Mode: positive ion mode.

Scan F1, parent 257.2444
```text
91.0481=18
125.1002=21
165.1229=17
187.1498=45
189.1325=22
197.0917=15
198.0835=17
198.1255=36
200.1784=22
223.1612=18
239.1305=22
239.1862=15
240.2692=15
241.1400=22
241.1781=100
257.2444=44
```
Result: Tentative composition C16H33O2+. This scan alone may not settle the call. Much of the strong signal is not assigned to this ion. Elutes at 4.8 min.

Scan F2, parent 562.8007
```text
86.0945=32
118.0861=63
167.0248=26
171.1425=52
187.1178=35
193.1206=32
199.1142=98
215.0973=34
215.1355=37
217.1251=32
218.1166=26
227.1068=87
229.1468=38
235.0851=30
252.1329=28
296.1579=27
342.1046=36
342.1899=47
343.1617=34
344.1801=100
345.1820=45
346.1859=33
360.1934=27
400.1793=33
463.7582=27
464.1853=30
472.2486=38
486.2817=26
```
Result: Low-mass fragments fit 118.0861 C5H12NO2+, 86.0945 C5H12N+. Often a marker: 86.0945 (leucine or isoleucine immonium); isomers are possible. Elutes at 4.7 min.

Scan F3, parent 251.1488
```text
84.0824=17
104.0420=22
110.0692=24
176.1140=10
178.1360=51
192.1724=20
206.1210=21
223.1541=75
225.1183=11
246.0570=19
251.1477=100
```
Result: Precursor loses CO to 223.1541. Low-mass fragments fit 84.0824 C5H10N+. Often a marker: 84.0824 (lysine or pipecolate immonium); isomers are possible. Candidate ion formulas, none certain: C12H19N4O2+ (50% of fragment height). Elutes at 2.7 min.

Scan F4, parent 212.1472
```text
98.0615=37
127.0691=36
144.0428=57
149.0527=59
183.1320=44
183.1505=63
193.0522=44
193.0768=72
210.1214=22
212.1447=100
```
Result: Tentative composition C11H19N2O2+. What was isolated is the M+1 isotope of that ion. Elutes at 4.3 min.

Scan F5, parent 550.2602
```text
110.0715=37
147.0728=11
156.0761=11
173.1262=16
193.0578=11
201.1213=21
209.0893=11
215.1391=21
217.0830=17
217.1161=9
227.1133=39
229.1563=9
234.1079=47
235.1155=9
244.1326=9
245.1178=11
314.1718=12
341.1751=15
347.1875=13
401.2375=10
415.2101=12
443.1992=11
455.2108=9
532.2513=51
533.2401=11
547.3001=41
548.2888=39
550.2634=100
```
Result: Precursor loses H2O to 532.2513. Elutes at 2.2 min.

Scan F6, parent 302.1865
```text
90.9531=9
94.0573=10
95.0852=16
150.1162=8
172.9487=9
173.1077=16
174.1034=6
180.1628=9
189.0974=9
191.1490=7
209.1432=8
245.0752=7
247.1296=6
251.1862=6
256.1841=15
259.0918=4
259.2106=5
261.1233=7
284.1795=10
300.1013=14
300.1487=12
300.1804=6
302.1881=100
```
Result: Candidate ion formulas, none certain: C15H29NO3P+ (46% of fragment height). Top candidate: [M+H]+ of C15H28NO3P. Elutes at 4.6 min.

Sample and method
Species: Staphylococcus saprophyticus
MS platform: maXis
Setting: healthy human skin isolate
Medium: Tryptic Soy Broth
Material: bacterial culture supernatant extract
Extract: methanol
Data set: Staphylococcus healthy skin isolates
Repository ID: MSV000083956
